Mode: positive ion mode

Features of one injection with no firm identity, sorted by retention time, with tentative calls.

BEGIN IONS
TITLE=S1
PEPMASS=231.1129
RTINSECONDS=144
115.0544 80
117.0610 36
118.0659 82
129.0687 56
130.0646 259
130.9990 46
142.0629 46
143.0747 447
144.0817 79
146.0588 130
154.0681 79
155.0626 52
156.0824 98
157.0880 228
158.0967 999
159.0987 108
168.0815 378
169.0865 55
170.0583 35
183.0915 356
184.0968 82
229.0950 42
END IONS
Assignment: Tentatively Tetrahydroharman-3-carboxylic acid, CC1NC(C(=O)O)Cc2c1[nH]c1ccccc21 (C13H14N2O2, [M+H]+). Likely class: Harmala alkaloids. A better scan would help confirm this. Estimated probability 0.68.
Assigned peaks: m/z 183.0915 C12H11N2+ (loss of CH4O2); m/z 168.0815 C12H10N+ (loss of CH5NO2); m/z 158.0967 C11H12N+ (loss of C2H3NO2); m/z 157.0880 C11H11N+•; m/z 144.0817 C10H10N+ (loss of C3H5NO2); m/z 130.0646 C9H8N+ (loss of C4H7NO2); m/z 118.0659 C8H8N+ (loss of C5H7NO2); m/z 115.0544 C9H7+ (loss of C4H8N2O2)
Possible structures for C13H14N2O2 [M+H]+ (probability): Tetrahydroharman-3-carboxylic acid, CC1NC(C(=O)O)Cc2c1[nH]c1ccccc21 (0.68); CC1c2c([nH]c3ccccc23)CNC1C(=O)O (0.03); none of these (0.29)

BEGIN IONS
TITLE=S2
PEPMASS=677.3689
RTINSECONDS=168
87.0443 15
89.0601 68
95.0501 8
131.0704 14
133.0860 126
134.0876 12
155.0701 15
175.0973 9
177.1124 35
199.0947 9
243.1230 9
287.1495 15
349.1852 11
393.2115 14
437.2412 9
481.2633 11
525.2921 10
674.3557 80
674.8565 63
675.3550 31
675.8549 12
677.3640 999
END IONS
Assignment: Fragments with one fitting formula: 155.0701 C8H11O3+, 133.0860 C6H13O3+, 131.0704 C6H11O3+, 89.0601 C4H9O2+, 87.0443 C4H7O2+. Commonly read as 133.0860 (polyethylene glycol unit), 89.0601 (polyethylene glycol unit), though other structures fit.

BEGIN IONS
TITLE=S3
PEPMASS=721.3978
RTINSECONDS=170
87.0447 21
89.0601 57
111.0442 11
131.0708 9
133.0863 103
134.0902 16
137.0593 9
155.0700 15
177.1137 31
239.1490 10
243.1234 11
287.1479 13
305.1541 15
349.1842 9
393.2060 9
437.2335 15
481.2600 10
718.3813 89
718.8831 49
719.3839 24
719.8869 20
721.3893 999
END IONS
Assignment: Fragments with one fitting formula: 133.0863 C6H13O3+, 131.0708 C6H11O3+, 111.0442 C6H7O2+, 89.0601 C4H9O2+, 87.0447 C4H7O2+. Commonly read as 133.0863 (polyethylene glycol unit), 89.0601 (polyethylene glycol unit), though other structures fit.

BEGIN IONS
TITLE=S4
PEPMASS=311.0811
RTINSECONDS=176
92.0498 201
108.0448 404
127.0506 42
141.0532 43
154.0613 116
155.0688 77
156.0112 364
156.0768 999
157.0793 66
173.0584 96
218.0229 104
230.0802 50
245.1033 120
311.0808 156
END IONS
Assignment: Likely Sulfadimethoxine, COc1cc(NS(=O)(=O)c2ccc(N)cc2)nc(OC)n1 (C12H14N4O4S, [M+H]+). Likely class: Benzene and substituted derivatives. Estimated probability 0.79.
Assigned peaks: m/z 311.0808 precursor; m/z 245.1033 C12H13N4O2+ (loss of H2O2S); m/z 218.0229 C6H8N3O4S+ from *S(=O)(=O)Nc1cc(OC)nc(OC)n1; m/z 156.0768 C6H10N3O2+ from *Nc1cc(OC)nc(OC)n1; m/z 156.0112 C6H6NO2S+ from *S(=O)(=O)c1ccc(N)cc1; m/z 154.0613 C6H8N3O2+ from *Nc1cc(OC)nc(OC)n1; m/z 127.0506 C5H7N2O2+ (loss of C7H8N2O2S); m/z 108.0448 C6H6NO+; m/z 92.0498 C6H6N+ from *c1ccc(N)cc1
Possible structures for C12H14N4O4S [M+H]+ (probability): Sulfadimethoxine, COc1cc(NS(=O)(=O)c2ccc(N)cc2)nc(OC)n1 (0.79); sulphamoprine, COc1cc(OC)nc(NS(=O)(=O)c2ccc(N)cc2)n1 (0.09); Sulfadoxine, COc1ncnc(NS(=O)(=O)c2ccc(N)cc2)c1OC (0.05); none of these (0.07)

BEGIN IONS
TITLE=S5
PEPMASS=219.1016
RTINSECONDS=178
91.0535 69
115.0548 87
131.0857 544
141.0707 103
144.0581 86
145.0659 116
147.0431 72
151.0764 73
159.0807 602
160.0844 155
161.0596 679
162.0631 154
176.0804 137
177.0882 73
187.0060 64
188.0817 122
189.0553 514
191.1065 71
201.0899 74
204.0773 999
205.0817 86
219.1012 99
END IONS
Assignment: Composition C13H15O3+; not identified further. Possibly formed in the source. Estimated probability 0.98.
Assigned peaks: m/z 219.1012 precursor; m/z 191.1065 C12H15O2+ (loss of CO); m/z 189.0553 C11H9O3+ (loss of C2H6); m/z 161.0596 C10H9O2+ (loss of C3H6O); m/z 159.0807 C11H11O+ (loss of C2H4O2); m/z 151.0764 C9H11O2+ (loss of C4H4O); m/z 145.0659 C10H9O+ (loss of C3H6O2); m/z 141.0707 C11H9+ (loss of C2H6O3); m/z 131.0857 C10H11+ (loss of C3H4O3); m/z 115.0548 C9H7+ (loss of C4H8O3); m/z 91.0535 C7H7+ (loss of C6H8O3)

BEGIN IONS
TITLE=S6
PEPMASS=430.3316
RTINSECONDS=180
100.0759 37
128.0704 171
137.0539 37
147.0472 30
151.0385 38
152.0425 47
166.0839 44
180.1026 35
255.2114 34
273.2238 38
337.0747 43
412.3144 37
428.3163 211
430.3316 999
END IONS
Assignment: Best ion formula, uncertain: C27H44NO3+.

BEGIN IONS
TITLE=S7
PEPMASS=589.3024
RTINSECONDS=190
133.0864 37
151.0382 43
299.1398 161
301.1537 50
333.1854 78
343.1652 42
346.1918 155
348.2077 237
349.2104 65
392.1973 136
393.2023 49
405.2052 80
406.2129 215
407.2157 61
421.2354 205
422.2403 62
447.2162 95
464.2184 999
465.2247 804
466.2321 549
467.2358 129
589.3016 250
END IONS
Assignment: Ion C33H41N4O6+, likely [M+H]+ of C33H40N4O6; structure open. Likely class: Tetrapyrroles and derivatives. Estimated probability 0.87.
Assigned peaks: m/z 589.3016 precursor; m/z 464.2184 C26H30N3O5+ (loss of C7H11NO); m/z 421.2354 C22H33N2O6+ (loss of C11H8N2); m/z 406.2129 C24H28N3O3+ (loss of C9H13NO3); m/z 392.1973 C23H26N3O3+ (loss of C10H15NO3); m/z 348.2077 C22H26N3O+; m/z 346.1918 C22H24N3O+; m/z 343.1652 C19H23N2O4+; m/z 333.1854 C23H25O2+; m/z 299.1398 C17H19N2O3+
Possible structures for C33H40N4O6 [M+H]+ (probability): CC=C1C(=CC2=NC(=Cc3[nH]c(CC4NC(=O)C(CC)=C4C)c(C)c3CCC(=O)O)C(CCC(=O)O)=C2C)NC(=O)C1C (in silico) (0.13); none of these (0.87)

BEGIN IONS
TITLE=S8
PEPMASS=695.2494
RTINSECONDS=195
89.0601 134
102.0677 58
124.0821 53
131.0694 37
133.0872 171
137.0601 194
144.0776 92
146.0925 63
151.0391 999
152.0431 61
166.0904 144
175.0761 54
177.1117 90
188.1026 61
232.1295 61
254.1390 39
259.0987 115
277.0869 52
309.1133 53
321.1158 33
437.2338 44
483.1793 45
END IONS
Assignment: Best ion formula, uncertain: C40H39O11+. A better scan would help confirm this. Estimated probability 0.85.
Assigned peaks: m/z 483.1793 C30H27O6+; m/z 309.1133 C19H17O4+; m/z 277.0869 C18H13O3+; m/z 175.0761 C11H11O2+; m/z 151.0391 C8H7O3+; m/z 137.0601 C8H9O2+

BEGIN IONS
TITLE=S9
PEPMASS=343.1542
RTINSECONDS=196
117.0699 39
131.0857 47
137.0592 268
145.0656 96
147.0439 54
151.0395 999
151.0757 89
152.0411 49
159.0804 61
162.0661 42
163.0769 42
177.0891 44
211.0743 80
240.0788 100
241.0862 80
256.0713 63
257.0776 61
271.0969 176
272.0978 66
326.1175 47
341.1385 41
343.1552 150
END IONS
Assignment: Composition C20H23O5+; not identified further. A better scan would help confirm this. Estimated probability 0.95.
Assigned peaks: m/z 343.1552 precursor; m/z 271.0969 C16H15O4+ (loss of C4H8O); m/z 241.0862 C15H13O3+ (loss of C5H10O2); m/z 159.0804 C11H11O+ (loss of C9H12O4); m/z 151.0757 C9H11O2+ (loss of C11H12O3); m/z 151.0395 C8H7O3+ (loss of C12H16O2); m/z 147.0439 C9H7O2+ (loss of C11H16O3); m/z 145.0656 C10H9O+ (loss of C10H14O4); m/z 137.0592 C8H9O2+; m/z 131.0857 C10H11+

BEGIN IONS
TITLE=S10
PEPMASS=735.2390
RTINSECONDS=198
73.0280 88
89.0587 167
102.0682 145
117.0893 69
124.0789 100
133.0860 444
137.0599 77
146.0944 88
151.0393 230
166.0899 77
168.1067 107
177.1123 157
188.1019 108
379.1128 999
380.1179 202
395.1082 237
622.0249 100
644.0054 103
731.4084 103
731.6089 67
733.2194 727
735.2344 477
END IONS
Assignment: Fragments with one fitting formula: 133.0860 C6H13O3+, 73.0280 C3H5O2+. Commonly read as 133.0860 (polyethylene glycol unit), though other structures fit.

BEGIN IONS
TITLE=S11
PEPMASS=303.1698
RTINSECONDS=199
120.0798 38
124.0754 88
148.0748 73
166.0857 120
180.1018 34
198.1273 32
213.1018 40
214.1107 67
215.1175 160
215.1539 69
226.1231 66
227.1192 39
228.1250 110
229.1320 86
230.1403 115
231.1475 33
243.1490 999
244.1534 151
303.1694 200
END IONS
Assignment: Tentatively CCC1=C(C)C(=O)NC1=Cc1[nH]c(C)c(CCC(=O)O)c1C or a related isomer (C17H22N2O3, [M+H]+). Likely class: Tetrapyrroles and derivatives. Estimated probability 0.52.
Assigned peaks: m/z 303.1694 precursor; m/z 243.1490 C15H19N2O+ (loss of C2H4O2); m/z 226.1231 C15H16NO+ (loss of C2H7NO2); m/z 215.1539 C14H19N2+ (loss of C3H4O3); m/z 215.1175 C13H15N2O+ (loss of C4H8O2); m/z 213.1018 C13H13N2O+ (loss of C4H10O2); m/z 166.0857 C9H12NO2+ (loss of C8H11NO); m/z 124.0754 C7H10NO+ (loss of C10H13NO2)
Possible structures for C17H22N2O3 [M+H]+ (probability): CCC1=C(C)C(=O)NC1=Cc1[nH]c(C)c(CCC(=O)O)c1C (0.20); CCC1=C(CC)C(=Cc2[nH]cc(CCC(=O)O)c2C)NC1=O (0.04); CCC1=C(C)C(=O)NC1=Cc1cc(C)c(CCCC(=O)O)[nH]1 (0.03); none of these (0.73)

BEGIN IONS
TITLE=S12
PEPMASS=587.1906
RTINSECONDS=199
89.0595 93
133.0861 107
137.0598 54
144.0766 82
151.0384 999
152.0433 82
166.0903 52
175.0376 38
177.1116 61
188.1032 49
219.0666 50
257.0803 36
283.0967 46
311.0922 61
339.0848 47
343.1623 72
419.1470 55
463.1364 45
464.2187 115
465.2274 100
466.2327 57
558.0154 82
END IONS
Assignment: Fragments with one fitting formula: 144.0766 C5H10N3O2+, 133.0861 C6H13O3+, 89.0595 C4H9O2+.

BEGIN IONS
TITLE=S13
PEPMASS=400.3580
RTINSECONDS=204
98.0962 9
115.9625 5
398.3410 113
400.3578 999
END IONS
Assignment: Best ion formula, uncertain: C27H46NO+.

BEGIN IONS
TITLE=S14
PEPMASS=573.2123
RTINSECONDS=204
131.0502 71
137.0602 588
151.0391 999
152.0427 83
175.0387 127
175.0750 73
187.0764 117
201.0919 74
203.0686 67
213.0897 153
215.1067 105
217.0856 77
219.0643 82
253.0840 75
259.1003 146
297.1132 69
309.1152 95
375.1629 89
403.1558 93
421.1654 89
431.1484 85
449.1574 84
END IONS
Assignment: Best ion formula, uncertain: C33H33O9+. Estimated probability 0.75.
Assigned peaks: m/z 431.1484 C26H23O6+ (loss of C7H10O3); m/z 421.1654 C25H25O6+ (loss of C8H8O3); m/z 403.1558 C25H23O5+ (loss of C8H10O4); m/z 297.1132 C18H17O4+; m/z 217.0856 C13H13O3+; m/z 215.1067 C14H15O2+; m/z 201.0919 C13H13O2+; m/z 187.0764 C12H11O2+; m/z 175.0750 C11H11O2+; m/z 175.0387 C10H7O3+; m/z 151.0391 C8H7O3+; m/z 137.0602 C8H9O2+; m/z 131.0502 C9H7O+

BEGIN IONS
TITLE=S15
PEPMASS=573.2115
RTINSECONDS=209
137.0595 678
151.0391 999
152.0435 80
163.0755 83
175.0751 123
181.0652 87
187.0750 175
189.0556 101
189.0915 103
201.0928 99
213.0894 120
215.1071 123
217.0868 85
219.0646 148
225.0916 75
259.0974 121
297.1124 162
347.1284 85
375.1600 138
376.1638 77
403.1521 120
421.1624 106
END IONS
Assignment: Best ion formula, uncertain: C33H33O9+. Estimated probability 0.75.
Assigned peaks: m/z 375.1600 C24H23O4+ (loss of C9H10O5); m/z 347.1284 C22H19O4+; m/z 297.1124 C18H17O4+; m/z 259.0974 C15H15O4+; m/z 225.0916 C15H13O2+; m/z 219.0646 C12H11O4+; m/z 217.0868 C13H13O3+; m/z 215.1071 C14H15O2+; m/z 189.0915 C12H13O2+; m/z 189.0556 C11H9O3+; m/z 187.0750 C12H11O2+; m/z 181.0652 C13H9O+; m/z 175.0751 C11H11O2+; m/z 163.0755 C10H11O2+; m/z 151.0391 C8H7O3+; m/z 137.0595 C8H9O2+

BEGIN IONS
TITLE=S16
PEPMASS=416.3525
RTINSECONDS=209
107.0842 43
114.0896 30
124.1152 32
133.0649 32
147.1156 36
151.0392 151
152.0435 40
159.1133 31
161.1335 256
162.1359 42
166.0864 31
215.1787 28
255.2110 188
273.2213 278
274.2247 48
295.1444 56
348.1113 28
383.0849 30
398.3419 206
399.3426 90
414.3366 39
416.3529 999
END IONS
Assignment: Tentatively Tomatidine, CC1CCC2(NC1)OC1CC3C4CCC5CC(O)CCC5(C)C4CCC3(C)C1C2C (C27H45NO2, [M+H]+). Likely class: Steroids and steroid derivatives. A better scan would help confirm this. Estimated probability 0.54.
Assigned peaks: m/z 416.3529 precursor; m/z 398.3419 C27H44NO+ (loss of H2O); m/z 273.2213 C19H29O+ (loss of C8H17NO); m/z 255.2110 C19H27+ (loss of C8H19NO2); m/z 166.0864 C9H12NO2+; m/z 161.1335 C12H17+; m/z 133.0649 C9H9O+
Possible structures for C27H45NO2 [M+H]+ (probability): Tomatidine, CC1CCC2(NC1)OC1CC3C4CCC5CC(O)CCC5(C)C4CCC3(C)C1C2C (0.54); Teinemine, CC1CCC(C(C)C2C(O)CC3C4CC=C5CC(O)CCC5(C)C4CCC32C)NC1 (0.04); CC1C2C(CC3C4CCC5CC(O)CCC5(C)C4CCC32C)OC12CCCCN2C (0.04); none of these (0.38)

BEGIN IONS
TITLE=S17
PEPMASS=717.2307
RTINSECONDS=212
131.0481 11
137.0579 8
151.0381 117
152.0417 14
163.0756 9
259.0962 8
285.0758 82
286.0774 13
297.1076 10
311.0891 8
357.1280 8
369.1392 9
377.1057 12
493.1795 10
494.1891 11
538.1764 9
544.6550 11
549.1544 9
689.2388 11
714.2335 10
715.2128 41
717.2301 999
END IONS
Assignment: Composition C40H38NaO11+; not identified further. This ion alone may not settle the call.

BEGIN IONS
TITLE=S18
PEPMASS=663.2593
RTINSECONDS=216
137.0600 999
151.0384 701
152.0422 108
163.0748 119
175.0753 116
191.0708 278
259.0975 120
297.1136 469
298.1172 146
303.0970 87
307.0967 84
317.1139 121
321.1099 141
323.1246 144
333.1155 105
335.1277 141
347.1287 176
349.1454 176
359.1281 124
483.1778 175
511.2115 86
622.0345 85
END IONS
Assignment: Best ion formula, uncertain: C40H39O9+. Estimated probability 0.59.
Assigned peaks: m/z 511.2115 C32H31O6+ (loss of C8H8O3); m/z 359.1281 C23H19O4+; m/z 347.1287 C22H19O4+; m/z 335.1277 C21H19O4+; m/z 307.0967 C19H15O4+; m/z 297.1136 C18H17O4+; m/z 259.0975 C15H15O4+; m/z 191.0708 C11H11O3+; m/z 175.0753 C11H11O2+; m/z 163.0748 C10H11O2+; m/z 151.0384 C8H7O3+; m/z 137.0600 C8H9O2+

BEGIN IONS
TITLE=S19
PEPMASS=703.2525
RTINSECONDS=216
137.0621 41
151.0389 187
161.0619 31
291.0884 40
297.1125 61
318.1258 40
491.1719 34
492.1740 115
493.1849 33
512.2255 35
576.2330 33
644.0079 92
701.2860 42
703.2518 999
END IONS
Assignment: Best ion formula, uncertain: C40H40NaO10+. A better scan would help confirm this.

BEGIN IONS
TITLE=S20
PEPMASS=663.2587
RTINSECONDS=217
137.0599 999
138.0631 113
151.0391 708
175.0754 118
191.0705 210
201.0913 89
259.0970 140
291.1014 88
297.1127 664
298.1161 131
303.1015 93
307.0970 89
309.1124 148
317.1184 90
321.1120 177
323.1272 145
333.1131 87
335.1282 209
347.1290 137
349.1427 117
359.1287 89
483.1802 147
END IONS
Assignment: Best ion formula, uncertain: C40H39O9+. Estimated probability 0.59.
Assigned peaks: m/z 483.1802 C30H27O6+ (loss of C10H12O3); m/z 359.1287 C23H19O4+; m/z 347.1290 C22H19O4+; m/z 335.1282 C21H19O4+; m/z 333.1131 C21H17O4+; m/z 323.1272 C20H19O4+; m/z 321.1120 C20H17O4+; m/z 317.1184 C21H17O3+; m/z 309.1124 C19H17O4+; m/z 307.0970 C19H15O4+; m/z 303.1015 C20H15O3+; m/z 297.1127 C18H17O4+; m/z 291.1014 C19H15O3+; m/z 259.0970 C15H15O4+; m/z 201.0913 C13H13O2+; m/z 191.0705 C11H11O3+; m/z 175.0754 C11H11O2+; m/z 151.0391 C8H7O3+; m/z 137.0599 C8H9O2+

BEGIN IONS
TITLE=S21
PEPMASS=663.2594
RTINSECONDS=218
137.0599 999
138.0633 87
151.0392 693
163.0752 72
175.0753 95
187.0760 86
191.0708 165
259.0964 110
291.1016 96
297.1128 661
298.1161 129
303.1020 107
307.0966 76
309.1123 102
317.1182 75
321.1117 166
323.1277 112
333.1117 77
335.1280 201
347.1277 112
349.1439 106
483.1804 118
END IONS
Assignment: Best ion formula, uncertain: C40H39O9+. Estimated probability 0.59.
Assigned peaks: m/z 483.1804 C30H27O6+ (loss of C10H12O3); m/z 349.1439 C22H21O4+; m/z 347.1277 C22H19O4+; m/z 335.1280 C21H19O4+; m/z 333.1117 C21H17O4+; m/z 323.1277 C20H19O4+; m/z 321.1117 C20H17O4+; m/z 317.1182 C21H17O3+; m/z 309.1123 C19H17O4+; m/z 307.0966 C19H15O4+; m/z 303.1020 C20H15O3+; m/z 297.1128 C18H17O4+; m/z 291.1016 C19H15O3+; m/z 259.0964 C15H15O4+; m/z 191.0708 C11H11O3+; m/z 187.0760 C12H11O2+; m/z 175.0753 C11H11O2+; m/z 163.0752 C10H11O2+; m/z 151.0392 C8H7O3+; m/z 137.0599 C8H9O2+

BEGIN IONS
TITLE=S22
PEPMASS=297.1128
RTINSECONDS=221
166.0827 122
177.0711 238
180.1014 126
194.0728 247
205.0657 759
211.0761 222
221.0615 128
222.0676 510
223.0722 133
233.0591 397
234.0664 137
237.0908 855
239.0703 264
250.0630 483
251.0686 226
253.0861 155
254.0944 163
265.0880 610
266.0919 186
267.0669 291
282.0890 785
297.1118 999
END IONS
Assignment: Ion C18H17O4+, likely [M+H]+ of C18H16O4; structure open. Estimated probability 0.77.
Assigned peaks: m/z 297.1118 precursor; m/z 282.0890 C17H14O4+•; m/z 254.0944 C16H14O3+•; m/z 253.0861 C16H13O3+ (loss of C2H4O); m/z 250.0630 C16H10O3+•; m/z 239.0703 C15H11O3+ (loss of C3H6O); m/z 237.0908 C16H13O2+ (loss of C2H4O2); m/z 233.0591 C16H9O2+ (loss of C2H8O2); m/z 222.0676 C15H10O2+•; m/z 211.0761 C14H11O2+ (loss of C4H6O2); m/z 205.0657 C15H9O+ (loss of C3H8O3); m/z 194.0728 C14H10O+•; m/z 177.0711 C14H9+ (loss of C4H8O4)
Possible structures for C18H16O4 [M+H]+ (probability): 5-(4-hydroxy-3-methoxyphenyl)-3-methoxynaphthalen-2-ol, COc1cc(-c2cccc3cc(O)c(OC)cc23)ccc1O (0.37); Dehydroxymethylailanthoidol, C=Cc1cc(OC)c2oc(-c3ccc(O)c(OC)c3)cc2c1 (0.11); 8-(4-hydroxy-3-methoxyphenyl)-3-methoxynaphthalen-2-ol, COc1cc(-c2cccc3cc(OC)c(O)cc23)ccc1O (0.09); COc1ccc(C=Cc2cc(OC)c3ccoc3c2)cc1O (0.05); COc1ccc(C=Cc2cc(OC)c3occc3c2)cc1O (0.05); none of these (0.33)
